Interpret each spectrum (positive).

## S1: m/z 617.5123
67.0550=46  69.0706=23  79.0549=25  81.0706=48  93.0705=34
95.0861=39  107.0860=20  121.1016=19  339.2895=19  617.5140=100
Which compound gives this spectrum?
Ion formula probably C39H69O5+. (p = 0.70). It comes off at 3.9 min.
Peaks:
617.5140: C39H69O5+ precursor
339.2895: C21H39O3+
121.1016: C9H13+
107.0860: C8H11+
95.0861: C7H11+
93.0705: C7H9+
81.0706: C6H9+
79.0549: C6H7+
69.0706: C5H9+
67.0550: C5H7+

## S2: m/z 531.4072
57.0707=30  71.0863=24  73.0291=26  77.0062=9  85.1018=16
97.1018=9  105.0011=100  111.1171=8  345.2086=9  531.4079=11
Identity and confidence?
[M+H]+ of C30H58O5S; probably CCCCCCCCCCCCOC(=O)CCSCCC(=O)OCCCCCCC(O)CCCCC or a near isomer. Likely class: Carboxylic acids and derivatives. (p = 0.87). It comes off at 3.8 min.
Peaks:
531.4079: C30H59O5S+ precursor
111.1171: C8H15+
105.0011: C3H5O2S+
97.1018: C7H13+
85.1018: C6H13+
77.0062: C2H5OS+
73.0291: C3H5O2+
71.0863: C5H11+
57.0707: C4H9+
Structure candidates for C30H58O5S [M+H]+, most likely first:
Didodecyl 3,3'-sulphinylbispropionate, CCCCCCCCCCCCOC(=O)CC[S+]([O-])CCC(=O)OCCCCCCCCCCCC (30%)
CCCCCCCCCCCCOC(=O)CCSCCC(=O)OCCCCCCC(O)CCCCC (5%)
CCCCCCCCCCCCOC(=O)CCSCC(O)C(=O)OCCCCCCCCCCCC (4%)
CC(C)CCCCCCCCCOC(=O)CC[S+]([O-])CCC(=O)OCCCCCCCCCC(C)C (in silico) (3%)
CCCCCCCCCCCCOC(=O)CCSCCC(=O)OCCCCCCCCCCCCO (in silico) (3%)
none of these (55%)

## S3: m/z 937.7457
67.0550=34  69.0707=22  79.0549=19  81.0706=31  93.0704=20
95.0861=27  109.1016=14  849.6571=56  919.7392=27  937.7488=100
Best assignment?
Ion formula probably C57H102NaO8+. (p = 0.69). It comes off at 4.7 min.
Peaks:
937.7488: C57H102NaO8+ precursor
919.7392: C57H100NaO7+ (H2O lost)
109.1016: C8H13+
95.0861: C7H11+
93.0704: C7H9+
81.0706: C6H9+
79.0549: C6H7+
69.0707: C5H9+
67.0550: C5H7+

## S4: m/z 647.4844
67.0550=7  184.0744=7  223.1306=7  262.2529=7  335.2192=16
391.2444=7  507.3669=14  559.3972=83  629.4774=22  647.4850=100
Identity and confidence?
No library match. Ranked ion formulas (unconfirmed): C34H67N2O9+ (77% of fragment height). Mass differences fit H2O to 629.4774. By mass alone: 67.0550 C5H7+. It comes off at 3.9 min.

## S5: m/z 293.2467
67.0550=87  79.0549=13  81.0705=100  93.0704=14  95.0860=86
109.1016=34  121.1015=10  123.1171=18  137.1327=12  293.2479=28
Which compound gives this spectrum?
A weak lead: FA 18:3 methyl ester, C19H32O2, [M+H]+. (p = 0.59). It comes off at 3.2 min.
Peaks:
293.2479: C19H33O2+ precursor
137.1327: C10H17+
123.1171: C9H15+
121.1015: C9H13+
109.1016: C8H13+
95.0860: C7H11+
93.0704: C7H9+
81.0705: C6H9+
79.0549: C6H7+
67.0550: C5H7+

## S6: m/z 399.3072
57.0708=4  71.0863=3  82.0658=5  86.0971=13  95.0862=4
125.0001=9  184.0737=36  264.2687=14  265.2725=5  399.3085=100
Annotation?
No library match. No formula scored well. By mass alone: 95.0862 C7H11+, 86.0971 C5H12N+, 82.0658 C5H8N+, 71.0863 C5H11+, 57.0708 C4H9+. It comes off at 3.2 min.

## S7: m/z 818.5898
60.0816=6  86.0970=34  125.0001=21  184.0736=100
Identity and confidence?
A weak lead: PC 36:2;O2, C44H84NO10P, [M+H]+. (p = 0.68). It comes off at 3.4 min.
Peaks:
184.0736: C5H15NO4P+
125.0001: C2H6O4P+
86.0970: C5H12N+
60.0816: C3H10N+

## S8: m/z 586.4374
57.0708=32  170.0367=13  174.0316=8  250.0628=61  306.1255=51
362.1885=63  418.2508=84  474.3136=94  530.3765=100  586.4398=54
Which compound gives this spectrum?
Ion C36H61NO3P+, likely [M+H]+ of C36H60NO3P; structure open. Likely class: Benzene and substituted derivatives. (p = 0.80). It comes off at 4.6 min.
Peaks:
586.4398: C36H61NO3P+ precursor
530.3765: C32H53NO3P+ (C4H8 lost)
474.3136: C28H45NO3P+
418.2508: C24H37NO3P+
362.1885: C20H29NO3P+
306.1255: C16H21NO3P+
250.0628: C12H13NO3P+
174.0316: C6H9NO3P+
57.0708: C4H9+
Structure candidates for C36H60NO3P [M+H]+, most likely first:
CCCCN(CCCC)P(=O)(Oc1ccc(C(C)(C)C)cc1C(C)(C)C)Oc1ccc(C(C)(C)C)cc1C(C)(C)C (in silico) (11%)
CC(C)(C)c1cc(C(C)(C)C)c(OP(N)(=O)Oc2c(C(C)(C)C)cc(C(C)(C)C)cc2C(C)(C)C)c(C(C)(C)C)c1 (in silico) (3%)
none of these (86%)

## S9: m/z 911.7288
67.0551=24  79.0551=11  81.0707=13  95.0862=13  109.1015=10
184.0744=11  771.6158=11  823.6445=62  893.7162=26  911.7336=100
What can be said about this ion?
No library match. No formula scored well. By mass alone: 109.1015 C8H13+, 95.0862 C7H11+, 81.0707 C6H9+, 79.0551 C6H7+, 67.0551 C5H7+. It comes off at 4.3 min.

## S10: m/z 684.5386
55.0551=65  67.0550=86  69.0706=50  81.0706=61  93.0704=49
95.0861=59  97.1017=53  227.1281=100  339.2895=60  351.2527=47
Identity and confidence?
Ion formula probably C39H74NO8+. It comes off at 3.7 min.
Peaks:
339.2895: C21H39O3+
227.1281: C12H19O4+
97.1017: C7H13+
95.0861: C7H11+
93.0704: C7H9+
81.0706: C6H9+
69.0706: C5H9+
67.0550: C5H7+
55.0551: C4H7+

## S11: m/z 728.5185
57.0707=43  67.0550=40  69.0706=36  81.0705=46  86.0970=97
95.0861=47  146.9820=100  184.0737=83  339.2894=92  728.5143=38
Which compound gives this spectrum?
Ion formula probably C38H76NNaO8P+. (p = 0.57). It comes off at 3.4 min.
Peaks:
146.9820: C2H5NaO4P+
95.0861: C7H11+
86.0970: C5H12N+
81.0705: C6H9+
69.0706: C5H9+
67.0550: C5H7+
57.0707: C4H9+

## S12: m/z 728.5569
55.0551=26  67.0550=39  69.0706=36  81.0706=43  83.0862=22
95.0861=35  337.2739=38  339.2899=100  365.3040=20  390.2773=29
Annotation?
Ion C41H79NO7P+, likely [M+H]+ of C41H78NO7P; structure open. Likely class: Glycerophospholipids. (p = 0.86). It comes off at 4.4 min.
Peaks:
390.2773: C20H41NO4P+
339.2899: C21H39O3+
337.2739: C21H37O3+
95.0861: C7H11+
83.0862: C6H11+
81.0706: C6H9+
69.0706: C5H9+
67.0550: C5H7+
55.0551: C4H7+

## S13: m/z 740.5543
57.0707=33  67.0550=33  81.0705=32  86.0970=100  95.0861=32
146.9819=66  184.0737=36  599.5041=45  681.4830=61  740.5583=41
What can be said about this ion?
Ion C40H80NNaO7P+, likely [M+Na]+ of C40H80NO7P; structure open. Likely class: Glycerophospholipids. (p = 0.85). It comes off at 3.3 min.
Peaks:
740.5583: C40H80NNaO7P+ precursor
681.4830: C37H71NaO7P+ (C3H9N lost)
146.9819: C2H5NaO4P+
95.0861: C7H11+
86.0970: C5H12N+
81.0705: C6H9+
67.0550: C5H7+
57.0707: C4H9+

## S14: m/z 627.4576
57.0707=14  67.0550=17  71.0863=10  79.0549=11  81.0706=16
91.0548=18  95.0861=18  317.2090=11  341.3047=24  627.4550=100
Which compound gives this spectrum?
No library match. No formula scored well. By mass alone: 95.0861 C7H11+, 91.0548 C7H7+, 81.0706 C6H9+, 79.0549 C6H7+, 71.0863 C5H11+, 67.0550 C5H7+, 57.0707 C4H9+. It comes off at 3.8 min.

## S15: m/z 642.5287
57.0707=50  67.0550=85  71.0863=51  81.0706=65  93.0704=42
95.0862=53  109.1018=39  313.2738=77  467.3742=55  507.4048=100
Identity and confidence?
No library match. No formula scored well. By mass alone: 109.1018 C8H13+, 95.0862 C7H11+, 93.0704 C7H9+, 81.0706 C6H9+, 71.0863 C5H11+, 67.0550 C5H7+, 57.0707 C4H9+. It comes off at 3.7 min.

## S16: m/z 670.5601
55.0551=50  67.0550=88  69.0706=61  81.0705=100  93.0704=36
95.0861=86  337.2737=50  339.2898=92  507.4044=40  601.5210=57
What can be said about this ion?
Ion formula probably C39H76NO7+. It comes off at 4.0 min.
Peaks:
339.2898: C21H39O3+
337.2737: C21H37O3+
95.0861: C7H11+
93.0704: C7H9+
81.0705: C6H9+
69.0706: C5H9+
67.0550: C5H7+
55.0551: C4H7+

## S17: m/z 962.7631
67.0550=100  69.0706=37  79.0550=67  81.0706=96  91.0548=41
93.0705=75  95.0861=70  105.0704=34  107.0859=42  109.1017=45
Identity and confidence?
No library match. No formula scored well. By mass alone: 109.1017 C8H13+, 107.0859 C8H11+, 105.0704 C8H9+, 95.0861 C7H11+, 93.0705 C7H9+, 91.0548 C7H7+, 81.0706 C6H9+, 79.0550 C6H7+, 69.0706 C5H9+, 67.0550 C5H7+. It comes off at 4.8 min.

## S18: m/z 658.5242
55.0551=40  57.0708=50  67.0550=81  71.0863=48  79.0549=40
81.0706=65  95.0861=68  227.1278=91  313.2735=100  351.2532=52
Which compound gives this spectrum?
Ion C37H72NO8+, likely [M+NH4]+ of C37H68O8; structure open. (p = 0.88). It comes off at 3.7 min.
Peaks:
351.2532: C21H35O4+
227.1278: C12H19O4+
95.0861: C7H11+
81.0706: C6H9+
79.0549: C6H7+
71.0863: C5H11+
67.0550: C5H7+
57.0708: C4H9+
55.0551: C4H7+

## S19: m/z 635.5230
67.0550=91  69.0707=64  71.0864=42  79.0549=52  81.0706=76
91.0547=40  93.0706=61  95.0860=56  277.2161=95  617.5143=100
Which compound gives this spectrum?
Ion formula probably C39H71O6+. It comes off at 4.2 min.
Peaks:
617.5143: C39H69O5+ (H2O lost)
95.0860: C7H11+
93.0706: C7H9+
91.0547: C7H7+
81.0706: C6H9+
79.0549: C6H7+
71.0864: C5H11+
69.0707: C5H9+
67.0550: C5H7+

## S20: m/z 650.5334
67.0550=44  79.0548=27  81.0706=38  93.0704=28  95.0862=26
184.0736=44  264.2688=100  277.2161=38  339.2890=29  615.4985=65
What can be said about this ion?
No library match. No formula scored well. Mass differences fit H2O + NH3 to 615.4985. By mass alone: 95.0862 C7H11+, 93.0704 C7H9+, 81.0706 C6H9+, 79.0548 C6H7+, 67.0550 C5H7+. It comes off at 4.0 min.

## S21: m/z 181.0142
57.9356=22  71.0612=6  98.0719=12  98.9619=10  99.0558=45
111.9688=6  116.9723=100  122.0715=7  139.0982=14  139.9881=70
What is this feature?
Reads as inorganic or metal-containing ion. (p = 0.80). It comes off at 4.0 min.

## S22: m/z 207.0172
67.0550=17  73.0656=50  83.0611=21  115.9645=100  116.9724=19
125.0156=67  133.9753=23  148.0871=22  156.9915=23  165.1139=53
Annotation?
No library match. No formula scored well. By mass alone: 83.0611 C4H7N2+. It comes off at 3.8 min.

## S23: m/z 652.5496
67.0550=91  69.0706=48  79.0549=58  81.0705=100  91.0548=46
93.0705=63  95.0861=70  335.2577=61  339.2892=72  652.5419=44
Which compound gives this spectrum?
Ion formula probably C39H74NO6+. It comes off at 3.9 min.
Peaks:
95.0861: C7H11+
93.0705: C7H9+
91.0548: C7H7+
81.0705: C6H9+
79.0549: C6H7+
69.0706: C5H9+
67.0550: C5H7+

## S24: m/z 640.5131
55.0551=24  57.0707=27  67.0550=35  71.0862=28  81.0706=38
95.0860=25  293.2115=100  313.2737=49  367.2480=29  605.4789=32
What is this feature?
Ion formula probably C37H70NO7+. It comes off at 3.8 min.
Peaks:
605.4789: C37H65O6+ (H2O + NH3 lost)
367.2480: C21H35O5+
313.2737: C19H37O3+
293.2115: C18H29O3+
95.0860: C7H11+
81.0706: C6H9+
71.0862: C5H11+
67.0550: C5H7+
57.0707: C4H9+
55.0551: C4H7+

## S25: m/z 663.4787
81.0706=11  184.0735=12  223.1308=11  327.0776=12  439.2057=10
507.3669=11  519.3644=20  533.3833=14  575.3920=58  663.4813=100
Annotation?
Ion C37H68NaO8+, likely [M+Na]+ of C37H68O8; structure open. (p = 0.85). It comes off at 3.7 min.
Peaks:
663.4813: C37H68NaO8+ precursor
575.3920: C32H56NaO7+ (C5H12O lost)
533.3833: C30H54NaO6+
507.3669: C28H52NaO6+
223.1308: C11H20NaO3+
184.0735: C9H12O4+•
81.0706: C6H9+

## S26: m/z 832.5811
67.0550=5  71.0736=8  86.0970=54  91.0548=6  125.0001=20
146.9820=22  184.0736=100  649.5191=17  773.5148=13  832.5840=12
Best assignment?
Ion formula probably C46H84NNaO8P+. Likely class: Glycerophospholipids. (p = 0.57). It comes off at 3.3 min.
Peaks:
832.5840: C46H84NNaO8P+ precursor
773.5148: C43H75NaO8P+ (C3H9N lost)
146.9820: C2H5NaO4P+
91.0548: C7H7+
86.0970: C5H12N+
67.0550: C5H7+

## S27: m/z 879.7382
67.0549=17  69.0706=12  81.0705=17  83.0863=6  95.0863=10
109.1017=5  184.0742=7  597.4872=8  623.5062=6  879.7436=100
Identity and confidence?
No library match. No formula scored well. By mass alone: 109.1017 C8H13+, 95.0863 C7H11+, 83.0863 C6H11+, 81.0705 C6H9+, 69.0706 C5H9+, 67.0549 C5H7+. It comes off at 4.6 min.

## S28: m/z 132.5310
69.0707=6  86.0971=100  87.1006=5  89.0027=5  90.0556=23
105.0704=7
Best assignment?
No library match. No formula scored well. It comes off at 3.5 min.

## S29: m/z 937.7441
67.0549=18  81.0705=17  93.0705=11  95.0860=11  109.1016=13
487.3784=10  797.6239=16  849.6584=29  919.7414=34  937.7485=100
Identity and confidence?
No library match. No formula scored well. Mass differences fit H2O to 919.7414. By mass alone: 109.1016 C8H13+, 95.0860 C7H11+, 93.0705 C7H9+, 81.0705 C6H9+, 67.0549 C5H7+. It comes off at 4.2 min.

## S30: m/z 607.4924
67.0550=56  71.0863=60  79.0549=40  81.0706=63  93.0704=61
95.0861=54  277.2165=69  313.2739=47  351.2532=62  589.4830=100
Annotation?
Ion formula probably C37H67O6+. It comes off at 3.9 min.
Peaks:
589.4830: C37H65O5+ (H2O lost)
351.2532: C21H35O4+
313.2739: C19H37O3+
277.2165: C18H29O2+
95.0861: C7H11+
93.0704: C7H9+
81.0706: C6H9+
79.0549: C6H7+
71.0863: C5H11+
67.0550: C5H7+

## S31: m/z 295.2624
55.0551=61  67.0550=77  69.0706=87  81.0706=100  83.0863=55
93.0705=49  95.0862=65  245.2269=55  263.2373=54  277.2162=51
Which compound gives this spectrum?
A weak lead: FA 18:1;O methyl ester, C19H36O3, [M+H-H2O]+. (p = 0.66). It comes off at 3.5 min.
Peaks:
263.2373: C18H31O+ (CH4O lost)
245.2269: C18H29+ (CH6O2 lost)
95.0862: C7H11+
93.0705: C7H9+
83.0863: C6H11+
81.0706: C6H9+
69.0706: C5H9+
67.0550: C5H7+
55.0551: C4H7+

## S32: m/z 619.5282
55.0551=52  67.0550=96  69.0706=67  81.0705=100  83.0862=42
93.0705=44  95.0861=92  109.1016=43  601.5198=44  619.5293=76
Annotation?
Ion C39H71O5+, likely [M+H]+ of C39H70O5; structure open. (p = 0.82). It comes off at 4.6 min.
Peaks:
619.5293: C39H71O5+ precursor
601.5198: C39H69O4+ (H2O lost)
109.1016: C8H13+
95.0861: C7H11+
93.0705: C7H9+
83.0862: C6H11+
81.0705: C6H9+
69.0706: C5H9+
67.0550: C5H7+
55.0551: C4H7+

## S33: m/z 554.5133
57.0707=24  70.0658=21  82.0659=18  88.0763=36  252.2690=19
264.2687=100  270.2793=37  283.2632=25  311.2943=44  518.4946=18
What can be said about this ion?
Ion C34H68NO4+, likely [M+H]+ of C34H67NO4; structure open. (p = 0.99). It comes off at 4.0 min.
Peaks:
518.4946: C34H64NO2+ (2 H2O lost)
283.2632: C18H35O2+
270.2793: C17H36NO+
264.2687: C18H34N+
252.2690: C17H34N+
88.0763: C4H10NO+
82.0659: C5H8N+
70.0658: C4H8N+
57.0707: C4H9+

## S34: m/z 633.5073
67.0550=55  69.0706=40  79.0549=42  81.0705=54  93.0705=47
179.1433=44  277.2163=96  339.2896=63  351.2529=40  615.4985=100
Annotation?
Ion formula probably C39H69O6+. It comes off at 4.0 min.
Peaks:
615.4985: C39H67O5+ (H2O lost)
339.2896: C21H39O3+
277.2163: C18H29O2+
179.1433: C12H19O+
93.0705: C7H9+
81.0705: C6H9+
79.0549: C6H7+
69.0706: C5H9+
67.0550: C5H7+

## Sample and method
Organism: Mus musculus
Acquired on: Q Exactive Plus
Study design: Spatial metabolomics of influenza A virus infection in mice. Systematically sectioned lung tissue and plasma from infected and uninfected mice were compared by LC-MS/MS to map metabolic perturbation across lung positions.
Latitude and longitude as deposited: 35.19 N, 97.44 W
Extract: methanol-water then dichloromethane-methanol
Health: influenza
Method: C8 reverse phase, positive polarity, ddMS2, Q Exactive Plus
Material: lung tissue
Treatment: influenza A virus infection
Dataset: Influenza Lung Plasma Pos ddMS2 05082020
